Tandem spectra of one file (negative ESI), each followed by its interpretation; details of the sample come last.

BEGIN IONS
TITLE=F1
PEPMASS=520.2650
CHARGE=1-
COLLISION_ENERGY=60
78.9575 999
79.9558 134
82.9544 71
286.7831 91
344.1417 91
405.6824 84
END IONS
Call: Best ion formula, uncertain: C22H44NNaO9P-. This ion alone may not settle the call. Much of the strong signal is not assigned to this ion. Observed at 465 s.

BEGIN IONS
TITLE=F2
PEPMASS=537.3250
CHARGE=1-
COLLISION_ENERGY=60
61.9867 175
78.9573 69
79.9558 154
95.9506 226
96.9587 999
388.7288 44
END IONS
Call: Best ion formula, uncertain: C30H49O6S-. The call may need more than this one scan. Observed at 470 s.

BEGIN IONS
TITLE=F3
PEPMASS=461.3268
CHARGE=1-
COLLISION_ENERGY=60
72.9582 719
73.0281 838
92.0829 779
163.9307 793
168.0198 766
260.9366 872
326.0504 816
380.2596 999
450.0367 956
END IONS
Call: Best ion formula, uncertain: C28H45O5-. A better scan would help confirm this. Much of the strong signal is not assigned to this ion. Observed at 466 s.

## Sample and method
Sample origin: Rattus norvegicus
Instrument: Thermo Q Exactive Orbitrap
Sample metadata: material: feces; health: CCl4-induced liver fibrosis; dose: 100 mg/kg body weight; time: 2 weeks; chromatography: Reversed phase; ACQUITY UPLC HSS T3 (100 x 2.1mm, 1.8um)
Data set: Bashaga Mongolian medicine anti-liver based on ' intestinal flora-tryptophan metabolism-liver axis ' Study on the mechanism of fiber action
